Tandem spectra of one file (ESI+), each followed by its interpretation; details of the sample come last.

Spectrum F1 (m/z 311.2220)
big peaks, above 20% of base peak	293.2124, 81.0700 [C6H9+], 125.0962 [C8H13O+ loss of C10H18O3], 95.0856 [C7H11+], 67.0544 [C5H7+], 275.2007 [C18H27O2+ loss of 2 H2O], 109.1013 [C8H13+], 107.0856 [C8H11+], 69.0700 [C5H9+], 93.0699 [C7H9+], 133.1013 [C10H13+ loss of C8H18O4], 121.1013 [C9H13+ loss of C9H18O4], 135.1169 [C10H15+ loss of C8H16O4], 55.0182 [C3H3O+], 55.0546 [C4H7+], 151.1119 [C10H15O+ loss of C8H16O3], 85.0648 [C5H9O+], 83.0856 [C6H11+], 97.1013 [C7H13+], 163.1120 [C11H15O+ loss of C7H16O3], 149.0962 [C10H13O+ loss of C8H18O3], 119.0856 [C9H11+ loss of C9H20O4], 279.2322, 79.0543 [C6H7+]
mid-size peaks, 5-20%	145.1012 [C11H13+ loss of C7H18O4], 131.0856 [C10H11+ loss of C8H20O4], 123.1169 [C9H15+ loss of C9H16O4], 177.1275 [C12H17O+ loss of C6H14O3], 137.0963 [C9H13O+ loss of C9H18O3], 261.2216, 91.0542 [C7H7+], 159.1171 [C12H15+ loss of C6H16O4], 105.0701 [C8H9+], 57.0702 [C4H9+], 99.0805 [C6H11O+], 95.0493 [C6H7O+]
Composition C18H31O4+; not identified further. Confidence 1.00. Eluted at 6.6 min.

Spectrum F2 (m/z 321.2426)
big peaks, above 20% of base peak	321.2422 [C20H33O3+ precursor], 179.1431 [C12H19O+ loss of C8H14O2]
mid-size peaks, 5-20%	265.1800 [C16H25O3+ loss of C4H8], 123.0805 [C8H11O+ loss of C12H22O2]
small peaks, below 5%	303.2318 [C20H31O2+ loss of H2O], 95.0856 [C7H11+], 121.1012 [C9H13+], 180.1465, 81.0700 [C6H9+], 303.1592, 69.0700 [C5H9+], 95.0492 [C6H7O+], 107.0856 [C8H11+], 62.0603, 109.1012 [C8H13+], 93.0699 [C7H9+], 71.0857 [C5H11+], 119.0857 [C9H11+], 109.0649 [C7H9O+], 99.0805 [C6H11O+], 137.0962 [C9H13O+ loss of C11H20O2], 266.1833, 133.1013, 139.1117, 83.0856, 67.0543, 193.1587, 97.1012, 261.2214, 191.0704, 147.1169
Tentatively the lipid FA 20:4;O (C20H32O3, [M+H]+). Confidence 0.53. Eluted at 6.6 min.

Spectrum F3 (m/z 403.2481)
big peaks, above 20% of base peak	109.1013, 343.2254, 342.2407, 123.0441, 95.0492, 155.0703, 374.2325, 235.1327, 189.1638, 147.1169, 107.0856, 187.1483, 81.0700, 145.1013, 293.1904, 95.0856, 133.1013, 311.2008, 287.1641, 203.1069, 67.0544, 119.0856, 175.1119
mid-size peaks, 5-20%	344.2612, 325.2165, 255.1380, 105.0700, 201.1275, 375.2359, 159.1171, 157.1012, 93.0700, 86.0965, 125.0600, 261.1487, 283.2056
Low-mass fragments fit 159.1171 C12H15+, 157.1012 C12H13+, 155.0703 C8H11O3+, 147.1169 C11H15+, 145.1013 C11H13+, 133.1013 C10H13+, 125.0600 C7H9O2+, 123.0441 C7H7O2+, 119.0856 C9H11+, 109.1013 C8H13+, 107.0856 C8H11+, 105.0700 C8H9+, 95.0856 C7H11+, 95.0492 C6H7O+, 93.0700 C7H9+, 86.0965 C5H12N+, 81.0700 C6H9+, 67.0544 C5H7+. Possible markers: 86.0965 (leucine or isoleucine immonium). Eluted at 6.5 min.

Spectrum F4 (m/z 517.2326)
big peaks, above 20% of base peak	517.2329 [C27H39ClNaO6+ precursor], 481.2562 [C27H38NaO6+ loss of HCl]
small peaks, below 5%	482.2597, 243.0654 [C14H11O4+], 220.0950, 319.1542 [C18H23O5+ loss of C9H16ClNaO], 218.0789, 81.0700 [C6H9+], 95.0856 [C7H11+], 321.2405 [C18H34NaO3+ loss of C9H5ClO3], 67.0545, 198.1129, 95.0493, 147.1170
Likely formula C27H39ClO6 ([M+Na]+, ion C27H39ClNaO6+). Confidence 0.80. Eluted at 6.6 min.

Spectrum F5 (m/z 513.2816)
big peaks, above 20% of base peak	513.2819 [C28H42NaO7+ precursor], 227.0835
mid-size peaks, 5-20%	369.2036 [C21H30NaO4+ loss of C7H12O3], 387.2141 [C21H32NaO5+ loss of C7H10O2], 135.0806 [C9H11O+], 229.0804, 228.0868
small peaks, below 5%	173.0962 [C12H13O+], 341.2089 [C20H30NaO3+ loss of C8H12O4], 370.2068, 359.1406, 95.0856 [C7H11+], 81.0700 [C6H9+], 149.1326 [C11H17+], 388.2181, 351.1926 [C21H28NaO3+ loss of C7H14O4], 97.0284 [C5H5O2+], 136.0841, 495.2697, 69.0699, 340.2916, 67.0545
Likely formula C28H42O7 ([M+Na]+, ion C28H42NaO7+). A better scan would help confirm this. Confidence 0.71. Eluted at 6.6 min.

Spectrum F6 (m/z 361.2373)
big peaks, above 20% of base peak	60.0447, 282.2792, 342.3003, 301.1436, 264.2689, 109.1013 [C8H13+], 189.1639 [C14H21+ loss of C8H12O4], 343.3032, 107.0856 [C8H11+], 81.0700 [C6H9+], 153.0183 [C7H5O4+], 283.2826, 95.0856 [C7H11+], 102.0551, 123.0441 [C7H7O2+], 121.1012 [C9H13+], 155.0340 [C7H7O4+], 311.2005 [C21H27O2+ loss of CH6O2], 324.2899, 361.2371 [C22H33O4+ precursor], 69.0700 [C5H9+]
mid-size peaks, 5-20%	133.1012 [C10H13+], 343.2269 [C22H31O3+ loss of H2O], 93.0699 [C7H9+], 265.2523, 187.1483 [C14H19+ loss of C8H14O4], 145.1013 [C11H13+], 147.1170 [C11H15+], 149.1324 [C11H17+], 95.0492 [C6H7O+], 119.0857 [C9H11+], 135.1169 [C10H15+], 79.0543 [C6H7+], 300.2896, 67.0545 [C5H7+], 111.0441 [C6H7O2+]
Likely formula C22H32O4 ([M+H]+, ion C22H33O4+). Confidence 0.80. Eluted at 6.6 min.
Possible structures for C22H32O4 [M+H]+ (probability): Guignardone Y, COC1CC(O)C2=C(CC3C(C(C)=CCC=C(C)C)CCC3(C)O2)C1=O 0.17; other 0.83

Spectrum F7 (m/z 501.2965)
big peaks, above 20% of base peak	501.2959 [C28H41N2O6+ precursor], 342.2063 [C21H28NO3+ loss of C7H13NO3]
mid-size peaks, 5-20%	356.2221 [C22H30NO3+ loss of C6H11NO3], 283.1654 [C14H23N2O4+], 237.1570, 402.2274 [C23H32NO5+ loss of C5H9NO], 236.1494 [C10H22NO5+], 265.1551 [C14H21N2O3+], 238.1541
small peaks, below 5%	370.2011 [C22H28NO4+ loss of C6H13NO2], 343.2094, 124.0759 [C7H10NO+], 81.0700 [C6H9+], 95.0855 [C7H11+], 482.3738, 338.2773, 86.0965 [C5H12N+], 95.0492 [C6H7O+], 135.1170 [C10H15+], 388.2119 [C22H30NO5+ loss of C6H11NO], 384.2167 [C23H30NO4+ loss of C5H11NO2], 138.0915 [C8H12NO+], 455.2897 [C27H39N2O4+ loss of CH2O2], 67.0544 [C5H7+], 357.2261, 85.0284 [C4H5O2+], 339.2876, 109.1012 [C8H13+], 168.0654 [C8H10NO3+], 97.0284 [C5H5O2+], 69.0700 [C5H9+], 303.1583 [C18H23O4+ loss of C10H18N2O2], 304.1909 [C18H26NO3+ loss of C10H15NO3], 107.0857 [C8H11+], 91.0390 [C3H7O3+], 72.0809 [C4H10N+]
Likely formula C28H40N2O6 ([M+H]+, ion C28H41N2O6+). Confidence 0.70. Eluted at 6.5 min.

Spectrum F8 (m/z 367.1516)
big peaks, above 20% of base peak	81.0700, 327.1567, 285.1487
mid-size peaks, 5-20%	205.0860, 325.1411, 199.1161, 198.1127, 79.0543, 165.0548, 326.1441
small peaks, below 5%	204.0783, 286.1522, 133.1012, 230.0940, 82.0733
Candidate ion formulas, none certain: C20H24NaO5+ 0.22. Neutral losses: C2H2O to 325.1411. Low-mass fragments fit 81.0700 C6H9+, 79.0543 C6H7+. Eluted at 6.5 min.

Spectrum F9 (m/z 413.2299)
big peaks, above 20% of base peak	413.2297 [C23H34NaO5+ precursor], 273.1827 [C16H26NaO2+ loss of C7H8O3]
mid-size peaks, 5-20%	163.0366 [C7H8NaO3+], 274.1860
Tentatively Tricycloalternarene D, CC(=O)COC(C)CCCC(C)C1=CCC2(C)OC3=C(CC12)C(=O)C(O)CC3 or a related isomer (C23H34O5, [M+Na]+). Confidence 0.51. Eluted at 6.6 min.
Possible structures for C23H34O5 [M+Na]+ (probability): Tricycloalternarene D, CC(=O)COC(C)CCCC(C)C1=CCC2(C)OC3=C(CC12)C(=O)C(O)CC3 0.42; CC(=O)OCC(C)CCCC(C)C1=CCC2(C)OC3=C(CC12)C(=O)C(O)CC3 0.10; other 0.48

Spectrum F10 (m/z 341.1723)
big peaks, above 20% of base peak	341.1720 [C19H26NaO4+ precursor]
small peaks, below 5%	278.0500, 60.0446, 69.0700 [C5H9+], 81.0699 [C6H9+], 62.0602, 95.0856 [C7H11+], 83.0856 [C6H11+], 109.1012 [C8H13+], 324.2907, 319.0784, 282.2793, 97.1014 [C7H13+], 67.0543 [C5H7+], 57.0701 [C4H9+], 55.0546 [C4H7+], 264.2681, 107.0854 [C8H11+], 123.1167 [C9H15+], 298.2735, 265.2526, 121.1011 [C9H13+], 93.0696 [C7H9+], 71.0857 [C5H11+], 111.1165 [C8H15+], 147.1171 [C11H15+ loss of C8H11NaO4], 300.2895, 135.1165 [C10H15+]
Likely formula C19H26O4 ([M+Na]+, ion C19H26NaO4+). Confidence 0.78. Eluted at 6.6 min.

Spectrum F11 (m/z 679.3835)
big peaks, above 20% of base peak	343.2268 [C22H31O3+], 361.2374 [C22H33O4+], 189.1640 [C14H21+], 109.1013 [C8H13+], 123.0441 [C7H7O2+], 319.1541 [C18H23O5+], 155.0703 [C8H11O3+], 187.1483 [C14H19+]
mid-size peaks, 5-20%	95.0492 [C6H7O+], 311.2007 [C21H27O2+], 121.1012 [C9H13+], 344.2303, 293.1902 [C21H25O+], 147.1169 [C11H15+], 145.1013 [C11H13+], 235.1328 [C14H19O3+], 119.0856 [C9H11+], 133.1013 [C10H13+], 283.2057 [C20H27O+], 325.2164 [C22H29O2+], 389.2322 [C23H33O5+], 201.1639 [C15H21+], 362.2407, 225.1277 [C16H17O+], 263.1643 [C16H23O3+], 107.0856 [C8H11+], 243.1380 [C16H19O2+], 301.1437 [C18H21O4+], 125.0598 [C7H9O2+], 81.0700 [C6H9+], 609.2619, 261.1485 [C16H21O3+]
small peaks, below 5%	257.1543 [C17H21O2+], 127.1119 [C8H15O+], 105.0700 [C8H9+], 159.1170 [C12H15+]
Tentative composition C40H55O9+. Confidence 0.65. Eluted at 6.6 min.

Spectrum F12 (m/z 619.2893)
big peaks, above 20% of base peak	147.1169 [C11H15+], 105.0700 [C8H9+], 411.1440 [C23H23O7+]
mid-size peaks, 5-20%	95.0492 [C6H7O+], 91.0543 [C7H7+], 299.0559 [C16H11O6+], 81.0700 [C6H9+], 148.1203, 67.0544 [C5H7+], 119.0856 [C9H11+]
small peaks, below 5%	367.1538 [C22H23O5+], 165.1274 [C11H17O+], 453.1544
Tentative composition C34H44NaO9+. This ion alone may not settle the call. Confidence 0.65. Eluted at 6.6 min.

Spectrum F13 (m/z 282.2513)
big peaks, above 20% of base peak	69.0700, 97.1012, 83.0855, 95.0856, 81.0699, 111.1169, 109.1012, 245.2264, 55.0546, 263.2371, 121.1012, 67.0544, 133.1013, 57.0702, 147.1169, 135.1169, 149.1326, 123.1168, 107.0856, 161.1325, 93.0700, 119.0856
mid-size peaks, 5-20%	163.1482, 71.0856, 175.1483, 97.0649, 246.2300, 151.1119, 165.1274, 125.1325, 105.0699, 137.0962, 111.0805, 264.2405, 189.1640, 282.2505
Tentative composition C18H33O2+. What was isolated is the M+1 isotope of that ion. Confidence 0.82. Eluted at 6.6 min.

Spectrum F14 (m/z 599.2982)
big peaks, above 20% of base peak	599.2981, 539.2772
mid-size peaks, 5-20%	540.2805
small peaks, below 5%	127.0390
Neutral losses: C2H4O2 to 539.2772. Low-mass fragments fit 127.0390 C6H7O3+. Eluted at 6.6 min.

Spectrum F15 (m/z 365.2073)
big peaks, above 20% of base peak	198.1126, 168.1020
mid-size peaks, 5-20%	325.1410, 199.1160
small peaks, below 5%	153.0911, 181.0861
Candidate ion formulas, none certain: C19H29N2O5+ 0.77. The first would be C19H28N2O5 as [M+H]+. Under C19H29N2O5+: fragments: 198.1126 C10H16NO3+, 168.1020 C9H14NO2+, 153.0911 C9H13O2+. Eluted at 6.5 min.

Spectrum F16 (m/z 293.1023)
big peaks, above 20% of base peak	257.0810 [C15H13O4+ loss of 2 H2O], 275.0917 [C15H15O5+ loss of H2O], 229.0861 [C14H13O3+ loss of CH2O2 + H2O], 275.2007
mid-size peaks, 5-20%	81.0700 [C6H9+], 95.0856 [C7H11+ loss of C8H6O6], 93.0700 [C7H9+], 109.0649 [C7H9O+ loss of C8H8O5], 137.0599 [C8H9O2+ loss of C7H8O4], 67.0544 [C5H7+], 258.0844, 107.0856 [C8H11+ loss of C7H6O6], 133.1014 [C10H13+ loss of C5H4O6], 111.0441 [C6H7O2+ loss of C9H10O4], 121.1013 [C9H13+ loss of C6H4O6], 137.0962 [C9H13O+ loss of C6H4O5], 151.1119, 149.0962 [C10H13O+ loss of C5H4O5], 109.1013 [C8H13+ loss of C7H4O6], 105.0700 [C8H9+ loss of C7H8O6], 149.1326, 239.0704 [C15H11O3+ loss of 3 H2O], 95.0492 [C6H7O+ loss of C9H10O5], 147.1170 [C11H15+ loss of C4H2O6], 201.0912 [C13H13O2+ loss of C2H4O4], 163.1118 [C11H15O+ loss of C4H2O5], 83.0856 [C6H11+], 79.0543 [C6H7+], 165.1275, 145.1013 [C11H13+ loss of C4H4O6], 213.0912 [C14H13O2+ loss of CH4O4], 85.0285 [C4H5O2+], 119.0857 [C9H11+ loss of C6H6O6]
small peaks, below 5%	293.1025 [C15H17O6+ precursor], 231.1017 [C14H15O3+ loss of CH2O3], 91.0542 [C7H7+]
Tentatively Altenuene, COc1cc(O)c2c(c1)C1=CC(O)C(O)CC1(C)OC2=O or a related isomer (C15H16O6, [M+H]+). Confidence 0.66. Eluted at 6.5 min.
Possible structures for C15H16O6 [M+H]+ (probability): Altenuene, COc1cc(O)c2c(c1)C1=CC(O)C(O)CC1(C)OC2=O 0.32; other 0.68

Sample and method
Organism or sample type: Alternaria
Mass spectrometer: Q Exactive
Method: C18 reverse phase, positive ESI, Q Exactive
Extract: ethyl acetate
Time: 3 weeks
Material: fungal culture extract
Data set: Chemical and Genetic Fungal Diversity
